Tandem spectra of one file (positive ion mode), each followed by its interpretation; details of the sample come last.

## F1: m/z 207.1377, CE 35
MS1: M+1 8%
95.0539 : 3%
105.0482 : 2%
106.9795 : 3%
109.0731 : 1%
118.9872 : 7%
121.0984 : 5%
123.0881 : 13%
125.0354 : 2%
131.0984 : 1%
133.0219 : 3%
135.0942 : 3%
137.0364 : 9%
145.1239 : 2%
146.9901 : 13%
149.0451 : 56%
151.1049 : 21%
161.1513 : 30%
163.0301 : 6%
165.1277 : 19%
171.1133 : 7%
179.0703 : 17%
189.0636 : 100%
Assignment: Mass differences fit C2H2O to 165.1277. By mass alone: 165.1277 C11H17O+. tR 2336 s.

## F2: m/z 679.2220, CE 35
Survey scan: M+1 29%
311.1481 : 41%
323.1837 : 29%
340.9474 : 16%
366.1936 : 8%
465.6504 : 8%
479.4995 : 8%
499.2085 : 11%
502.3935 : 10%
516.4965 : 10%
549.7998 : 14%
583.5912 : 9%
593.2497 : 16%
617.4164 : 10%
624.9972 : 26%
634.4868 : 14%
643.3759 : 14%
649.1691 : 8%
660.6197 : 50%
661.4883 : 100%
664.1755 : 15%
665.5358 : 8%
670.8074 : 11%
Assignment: Best ion formula, uncertain: C30H40NaO16+. This scan alone may not settle the call. Some main peaks are unassigned, so the spectrum may be mixed. tR 2353 s.

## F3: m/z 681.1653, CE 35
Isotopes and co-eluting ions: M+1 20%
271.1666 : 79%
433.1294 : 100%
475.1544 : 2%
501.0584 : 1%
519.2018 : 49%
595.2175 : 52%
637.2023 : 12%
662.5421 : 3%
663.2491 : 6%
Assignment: Ranked ion formulas (unconfirmed): C22H39N2O18P2+, score 0.23. tR 2478 s.

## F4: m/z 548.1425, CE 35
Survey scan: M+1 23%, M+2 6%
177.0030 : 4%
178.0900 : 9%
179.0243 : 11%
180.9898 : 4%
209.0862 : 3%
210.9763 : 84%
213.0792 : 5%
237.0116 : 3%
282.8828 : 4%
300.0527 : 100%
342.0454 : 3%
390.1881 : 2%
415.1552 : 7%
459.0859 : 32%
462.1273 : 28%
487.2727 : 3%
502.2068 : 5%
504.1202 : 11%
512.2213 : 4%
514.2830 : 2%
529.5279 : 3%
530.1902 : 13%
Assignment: No annotation. tR 2485 s.

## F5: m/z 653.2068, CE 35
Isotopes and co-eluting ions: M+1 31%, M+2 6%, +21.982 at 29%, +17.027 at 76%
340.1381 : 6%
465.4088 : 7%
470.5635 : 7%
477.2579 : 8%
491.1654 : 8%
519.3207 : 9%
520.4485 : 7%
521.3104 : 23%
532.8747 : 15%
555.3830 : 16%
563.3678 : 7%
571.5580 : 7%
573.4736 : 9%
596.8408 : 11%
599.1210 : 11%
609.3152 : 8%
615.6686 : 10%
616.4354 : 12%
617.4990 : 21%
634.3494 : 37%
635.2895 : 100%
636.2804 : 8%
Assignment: Best ion formula, uncertain: C30H37O16+. Some main peaks are unassigned, so the spectrum may be mixed. tR 2505 s.

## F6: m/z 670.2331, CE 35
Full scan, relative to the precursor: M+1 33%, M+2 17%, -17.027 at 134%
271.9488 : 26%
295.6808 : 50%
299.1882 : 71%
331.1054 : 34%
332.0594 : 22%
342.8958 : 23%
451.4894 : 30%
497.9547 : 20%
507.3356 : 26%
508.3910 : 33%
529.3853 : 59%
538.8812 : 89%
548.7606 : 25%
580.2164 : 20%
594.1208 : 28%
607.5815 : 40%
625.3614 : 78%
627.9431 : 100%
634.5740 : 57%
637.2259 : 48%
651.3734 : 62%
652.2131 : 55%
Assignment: Best ion formula, uncertain: C30H40NO16+. Some main peaks are unassigned, so the spectrum may be mixed. tR 2508 s.

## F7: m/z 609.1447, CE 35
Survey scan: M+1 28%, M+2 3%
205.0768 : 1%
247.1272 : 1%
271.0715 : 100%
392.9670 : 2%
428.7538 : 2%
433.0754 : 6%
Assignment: Best ion formula, uncertain: C27H29O16+. This scan alone may not settle the call. Some main peaks are unassigned, so the spectrum may be mixed. tR 2521 s.

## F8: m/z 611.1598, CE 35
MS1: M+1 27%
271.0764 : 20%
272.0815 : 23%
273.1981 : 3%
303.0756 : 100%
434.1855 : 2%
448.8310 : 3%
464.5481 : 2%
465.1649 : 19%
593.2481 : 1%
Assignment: Best ion formula, uncertain: C27H31O16+. This scan alone may not settle the call. Some main peaks are unassigned, so the spectrum may be mixed. tR 2527 s.

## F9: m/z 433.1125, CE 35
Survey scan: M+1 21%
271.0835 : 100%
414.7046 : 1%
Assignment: Best ion formula, uncertain: C21H21O10+. This scan alone may not settle the call. tR 2678 s.

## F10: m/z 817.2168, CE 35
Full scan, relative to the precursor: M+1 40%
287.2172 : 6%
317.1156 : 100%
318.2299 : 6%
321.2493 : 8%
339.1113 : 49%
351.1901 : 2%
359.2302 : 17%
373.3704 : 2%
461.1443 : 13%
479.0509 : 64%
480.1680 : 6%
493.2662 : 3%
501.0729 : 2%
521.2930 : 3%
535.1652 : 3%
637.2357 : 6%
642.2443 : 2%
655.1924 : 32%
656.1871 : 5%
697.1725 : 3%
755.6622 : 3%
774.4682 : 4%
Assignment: Best ion formula, uncertain: C38H41O20+. This scan alone may not settle the call. tR 2680 s.

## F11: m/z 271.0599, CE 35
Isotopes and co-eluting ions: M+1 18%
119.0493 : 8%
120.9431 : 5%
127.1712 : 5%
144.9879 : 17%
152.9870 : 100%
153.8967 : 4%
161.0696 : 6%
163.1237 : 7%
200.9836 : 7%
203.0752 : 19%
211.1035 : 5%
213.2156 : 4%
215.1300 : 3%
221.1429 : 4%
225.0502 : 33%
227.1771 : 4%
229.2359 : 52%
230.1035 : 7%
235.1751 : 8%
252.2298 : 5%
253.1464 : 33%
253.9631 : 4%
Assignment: Best ion formula, uncertain: C15H11O5+. This scan alone may not settle the call. Some main peaks are unassigned, so the spectrum may be mixed. tR 2681 s.

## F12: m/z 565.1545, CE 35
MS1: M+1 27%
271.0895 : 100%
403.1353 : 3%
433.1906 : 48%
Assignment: Best ion formula, uncertain: C26H29O14+. This scan alone may not settle the call. Some main peaks are unassigned, so the spectrum may be mixed. tR 2710 s.

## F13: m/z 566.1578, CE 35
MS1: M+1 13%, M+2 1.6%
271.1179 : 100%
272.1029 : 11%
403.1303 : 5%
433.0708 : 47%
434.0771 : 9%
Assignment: Best ion formula, uncertain: C26H29O14+. What was isolated is the M+1 isotope of that ion. tR 2713 s.

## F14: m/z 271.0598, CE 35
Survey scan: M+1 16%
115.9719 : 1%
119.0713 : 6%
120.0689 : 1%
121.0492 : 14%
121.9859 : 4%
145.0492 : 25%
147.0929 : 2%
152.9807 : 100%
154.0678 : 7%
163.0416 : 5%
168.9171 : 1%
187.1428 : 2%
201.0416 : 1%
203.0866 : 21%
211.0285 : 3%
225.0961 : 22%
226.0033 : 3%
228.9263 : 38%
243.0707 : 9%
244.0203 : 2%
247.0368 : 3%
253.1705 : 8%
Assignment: Best ion formula, uncertain: C15H11O5+. This scan alone may not settle the call. tR 2722 s.

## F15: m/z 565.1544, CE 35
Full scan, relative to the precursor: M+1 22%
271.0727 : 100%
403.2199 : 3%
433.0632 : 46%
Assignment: Best ion formula, uncertain: C26H29O14+. This scan alone may not settle the call. tR 2732 s.

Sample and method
Listed for the study as a whole: Petroselinum crispum, blank sample
MS platform: LTQ-FT (Thermo Fisher Scientific)
Sample: tissue: shoot; cultivar: Paramount; organism: Petroselinum crispum; treatment: cultivation shelf grown
Dataset: LC-MS analysis of parsley
